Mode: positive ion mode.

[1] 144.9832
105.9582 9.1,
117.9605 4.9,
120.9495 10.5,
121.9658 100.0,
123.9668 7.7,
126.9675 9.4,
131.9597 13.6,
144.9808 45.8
Best ion formula, uncertain: C5H2N2NaS+. This scan alone may not settle the call. Some main peaks are unassigned, so the spectrum may be mixed. Elutes at 13.1 min.

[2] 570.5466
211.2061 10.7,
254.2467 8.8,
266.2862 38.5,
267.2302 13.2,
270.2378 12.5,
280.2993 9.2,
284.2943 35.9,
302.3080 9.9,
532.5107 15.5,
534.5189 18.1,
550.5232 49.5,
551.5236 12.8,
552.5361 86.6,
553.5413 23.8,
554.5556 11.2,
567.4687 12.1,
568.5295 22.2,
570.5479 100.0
C35H72NO4+; most likely C35H71NO4 as [M+H]+. No structure assigned. Elutes at 13.4 min.
Peak assignments: 570.5479 C35H72NO4+ precursor; 552.5361 C35H70NO3+; 302.3080 C18H40NO2+; 284.2943 C18H38NO+; 280.2993 C19H38N+; 267.2302 C17H31O2+; 266.2862 C18H36N+; 254.2467 C16H32NO+; 211.2061 C14H27O+

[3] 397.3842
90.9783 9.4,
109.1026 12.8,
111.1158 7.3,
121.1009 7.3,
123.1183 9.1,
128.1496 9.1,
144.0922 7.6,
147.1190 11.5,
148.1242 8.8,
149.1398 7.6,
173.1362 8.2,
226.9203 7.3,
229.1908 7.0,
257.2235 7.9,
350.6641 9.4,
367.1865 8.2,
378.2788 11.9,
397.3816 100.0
Ion formula C29H49+; adduct and structure open. This scan alone may not settle the call. Elutes at 14.0 min.

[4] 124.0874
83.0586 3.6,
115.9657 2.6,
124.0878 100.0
Best ion formula, uncertain: C6H10N3+. This scan alone may not settle the call. Elutes at 13.5 min.

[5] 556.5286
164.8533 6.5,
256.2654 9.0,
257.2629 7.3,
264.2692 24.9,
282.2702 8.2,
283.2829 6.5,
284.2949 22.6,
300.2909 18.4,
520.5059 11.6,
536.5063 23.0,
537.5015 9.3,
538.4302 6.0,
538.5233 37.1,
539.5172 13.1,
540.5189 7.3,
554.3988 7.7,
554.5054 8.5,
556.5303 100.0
Ion formula C34H70NO4+; adduct and structure open. Elutes at 13.2 min.

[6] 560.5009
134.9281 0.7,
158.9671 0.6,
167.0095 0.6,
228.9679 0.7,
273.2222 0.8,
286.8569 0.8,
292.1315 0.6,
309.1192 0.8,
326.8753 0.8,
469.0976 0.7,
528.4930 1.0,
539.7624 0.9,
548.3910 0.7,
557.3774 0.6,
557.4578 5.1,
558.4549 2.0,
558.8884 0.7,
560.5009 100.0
Best ion formula, uncertain: C36H66NO3+. This scan alone may not settle the call. Elutes at 13.8 min.

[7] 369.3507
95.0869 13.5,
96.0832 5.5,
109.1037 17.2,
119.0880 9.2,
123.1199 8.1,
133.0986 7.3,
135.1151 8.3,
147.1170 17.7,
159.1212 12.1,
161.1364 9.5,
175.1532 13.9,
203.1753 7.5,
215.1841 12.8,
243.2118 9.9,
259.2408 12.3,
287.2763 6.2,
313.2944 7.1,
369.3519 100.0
Ion formula C27H45+; adduct and structure open. Elutes at 13.2 min.

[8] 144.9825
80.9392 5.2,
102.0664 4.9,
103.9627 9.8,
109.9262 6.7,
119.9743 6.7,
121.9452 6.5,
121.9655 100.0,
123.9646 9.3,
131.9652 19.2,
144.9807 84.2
Reads as inorganic or metal-containing ion. Elutes at 14.1 min.

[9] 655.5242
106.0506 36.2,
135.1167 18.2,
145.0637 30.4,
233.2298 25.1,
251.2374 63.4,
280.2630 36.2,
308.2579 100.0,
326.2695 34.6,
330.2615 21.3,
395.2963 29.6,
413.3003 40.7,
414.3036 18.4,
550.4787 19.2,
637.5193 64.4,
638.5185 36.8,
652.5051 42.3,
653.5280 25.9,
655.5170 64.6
Low-mass fragments fit 135.1167 C10H15+, 106.0506 C3H8NO3+. Elutes at 13.1 min.

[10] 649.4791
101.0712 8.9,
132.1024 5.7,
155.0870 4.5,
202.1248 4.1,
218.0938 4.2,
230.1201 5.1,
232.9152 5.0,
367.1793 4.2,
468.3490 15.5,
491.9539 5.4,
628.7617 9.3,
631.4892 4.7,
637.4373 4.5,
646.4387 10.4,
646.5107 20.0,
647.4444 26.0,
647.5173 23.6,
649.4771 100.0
Low-mass fragments fit 101.0712 C4H9N2O+. Elutes at 13.5 min.

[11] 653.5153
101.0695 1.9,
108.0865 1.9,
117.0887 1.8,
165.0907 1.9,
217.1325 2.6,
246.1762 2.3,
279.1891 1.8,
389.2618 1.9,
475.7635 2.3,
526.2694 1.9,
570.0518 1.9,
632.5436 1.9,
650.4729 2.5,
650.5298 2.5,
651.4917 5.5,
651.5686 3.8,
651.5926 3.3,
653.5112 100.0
Best ion formula, uncertain: C40H70NaO5+. Another ion of the same compound would help confirm this. Elutes at 14.2 min.

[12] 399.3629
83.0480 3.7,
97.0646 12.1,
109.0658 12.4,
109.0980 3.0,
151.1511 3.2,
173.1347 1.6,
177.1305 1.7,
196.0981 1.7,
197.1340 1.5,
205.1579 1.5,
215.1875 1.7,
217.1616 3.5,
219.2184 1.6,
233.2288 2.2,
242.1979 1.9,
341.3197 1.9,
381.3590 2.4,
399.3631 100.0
C28H47O+; most likely C28H46O as [M+H]+. No structure assigned. Elutes at 13.3 min.

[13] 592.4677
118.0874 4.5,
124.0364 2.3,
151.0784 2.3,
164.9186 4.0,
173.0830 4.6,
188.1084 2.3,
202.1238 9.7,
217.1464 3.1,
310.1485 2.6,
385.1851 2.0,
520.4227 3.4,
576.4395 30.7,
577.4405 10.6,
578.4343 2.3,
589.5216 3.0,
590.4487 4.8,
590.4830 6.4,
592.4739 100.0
Low-mass fragments fit 118.0874 C5H12NO2+. Elutes at 14.0 min.

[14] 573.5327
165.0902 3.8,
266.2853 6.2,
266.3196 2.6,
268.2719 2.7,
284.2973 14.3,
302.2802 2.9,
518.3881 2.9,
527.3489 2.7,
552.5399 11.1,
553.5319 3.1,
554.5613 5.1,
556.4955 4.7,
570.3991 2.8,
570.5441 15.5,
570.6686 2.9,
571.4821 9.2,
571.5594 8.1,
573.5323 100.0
Ion formula C35H70N2NaO2+; adduct and structure open. Another ion of the same compound would help confirm this. Elutes at 13.5 min.

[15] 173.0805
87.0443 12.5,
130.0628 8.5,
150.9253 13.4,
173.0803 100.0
Best ion formula, uncertain: C8H13O4+. Elutes at 13.9 min.
Peak assignments: 173.0803 C8H13O4+ precursor; 87.0443 C4H7O2+

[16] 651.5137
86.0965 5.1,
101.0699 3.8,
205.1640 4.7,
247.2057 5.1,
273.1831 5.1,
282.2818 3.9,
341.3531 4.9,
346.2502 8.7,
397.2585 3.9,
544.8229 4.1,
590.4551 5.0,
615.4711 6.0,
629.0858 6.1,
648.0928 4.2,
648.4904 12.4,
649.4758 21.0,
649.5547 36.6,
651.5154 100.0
Low-mass fragments fit 101.0699 C4H9N2O+, 86.0965 C5H12N+. Elutes at 13.4 min.

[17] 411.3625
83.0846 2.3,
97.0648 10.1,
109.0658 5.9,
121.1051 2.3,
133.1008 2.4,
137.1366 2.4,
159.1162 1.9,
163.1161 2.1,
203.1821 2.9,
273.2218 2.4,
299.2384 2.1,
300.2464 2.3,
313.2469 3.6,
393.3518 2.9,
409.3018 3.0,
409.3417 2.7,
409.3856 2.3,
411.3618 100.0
Ion formula C29H47O+; adduct and structure open. Elutes at 13.0 min.

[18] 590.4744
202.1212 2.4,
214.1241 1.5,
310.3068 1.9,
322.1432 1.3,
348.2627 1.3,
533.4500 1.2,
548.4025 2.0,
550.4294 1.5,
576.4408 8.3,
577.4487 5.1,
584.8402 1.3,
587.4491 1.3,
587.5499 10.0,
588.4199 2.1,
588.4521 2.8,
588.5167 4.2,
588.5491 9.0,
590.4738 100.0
Best ion formula, uncertain: C36H64NO5+. This scan alone may not settle the call. Elutes at 13.7 min.

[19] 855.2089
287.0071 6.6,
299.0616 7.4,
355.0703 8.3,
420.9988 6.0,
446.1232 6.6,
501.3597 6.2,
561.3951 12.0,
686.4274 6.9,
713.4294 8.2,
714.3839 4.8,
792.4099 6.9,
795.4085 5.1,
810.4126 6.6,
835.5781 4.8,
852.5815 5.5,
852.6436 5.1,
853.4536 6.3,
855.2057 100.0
Best ion formula, uncertain: C42H40NaO18+. Elutes at 13.4 min.

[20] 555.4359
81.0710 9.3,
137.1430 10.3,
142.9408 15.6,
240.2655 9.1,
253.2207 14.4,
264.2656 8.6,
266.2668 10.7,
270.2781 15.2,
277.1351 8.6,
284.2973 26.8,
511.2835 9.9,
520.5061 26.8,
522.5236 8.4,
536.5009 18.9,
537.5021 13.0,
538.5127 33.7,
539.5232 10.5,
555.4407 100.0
Low-mass fragments fit 81.0710 C6H9+. Elutes at 13.1 min.

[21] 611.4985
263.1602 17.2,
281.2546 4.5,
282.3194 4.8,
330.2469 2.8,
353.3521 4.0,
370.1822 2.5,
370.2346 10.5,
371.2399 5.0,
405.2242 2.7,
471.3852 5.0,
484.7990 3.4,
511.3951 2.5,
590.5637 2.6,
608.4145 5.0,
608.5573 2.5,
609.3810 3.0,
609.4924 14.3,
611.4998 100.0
No annotation. Elutes at 13.7 min.

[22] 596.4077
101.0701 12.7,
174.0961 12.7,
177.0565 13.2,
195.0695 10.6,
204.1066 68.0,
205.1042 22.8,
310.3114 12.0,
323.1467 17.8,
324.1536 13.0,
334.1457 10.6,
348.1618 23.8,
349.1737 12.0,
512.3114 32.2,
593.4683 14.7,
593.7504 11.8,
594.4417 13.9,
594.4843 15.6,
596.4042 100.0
Low-mass fragments fit 101.0701 C4H9N2O+. Elutes at 13.2 min.

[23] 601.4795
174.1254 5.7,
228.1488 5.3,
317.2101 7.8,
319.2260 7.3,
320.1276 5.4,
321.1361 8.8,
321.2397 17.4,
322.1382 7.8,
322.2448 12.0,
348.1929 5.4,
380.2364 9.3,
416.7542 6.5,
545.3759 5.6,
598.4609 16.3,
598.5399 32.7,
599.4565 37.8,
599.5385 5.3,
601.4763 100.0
Best ion formula, uncertain: C36H66NaO5+. The call may need more than this one scan. Elutes at 13.1 min.

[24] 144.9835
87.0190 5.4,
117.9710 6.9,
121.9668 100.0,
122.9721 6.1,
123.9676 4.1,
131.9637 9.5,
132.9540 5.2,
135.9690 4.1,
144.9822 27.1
Best ion formula, uncertain: C5H2N2NaS+. This scan alone may not settle the call. Some main peaks are unassigned, so the spectrum may be mixed. Elutes at 13.6 min.

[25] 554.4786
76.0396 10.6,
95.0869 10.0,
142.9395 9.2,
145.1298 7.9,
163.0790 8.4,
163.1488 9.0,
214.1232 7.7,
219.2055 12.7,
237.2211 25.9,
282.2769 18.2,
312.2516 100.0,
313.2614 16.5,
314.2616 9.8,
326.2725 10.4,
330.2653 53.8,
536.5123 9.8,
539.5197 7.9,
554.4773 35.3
C33H64NO5+; most likely C33H63NO5 as [M+H]+. No structure assigned. This scan alone may not settle the call. Elutes at 13.4 min.
Structure candidates for C33H63NO5 [M+H]+, most likely first: Topostin B-553, CCCCCCCCCCCCCC(CC(=O)NCC(=O)O)OC(=O)CCCCCCCCCCCC(C)C (17%); 5-oxo-2-(tetradecanoylamino)-5-tetradecoxypentanoic acid, CCCCCCCCCCCCCCOC(=O)CCC(NC(=O)CCCCCCCCCCCCC)C(=O)O (4%); not listed (79%)
Peak assignments: 554.4773 C33H64NO5+ precursor; 330.2653 C18H36NO4+; 312.2516 C18H34NO3+; 237.2211 C16H29O+; 214.1232 C14H16NO+; 163.1488 C12H19+; 76.0396 C2H6NO2+

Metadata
Species: Mus musculus
Acquired on: maXis
Preparation in this study: Extracts of mouse samples analysed by LC-MS on a maXis qTOF; extraction solvent blanks included.
Study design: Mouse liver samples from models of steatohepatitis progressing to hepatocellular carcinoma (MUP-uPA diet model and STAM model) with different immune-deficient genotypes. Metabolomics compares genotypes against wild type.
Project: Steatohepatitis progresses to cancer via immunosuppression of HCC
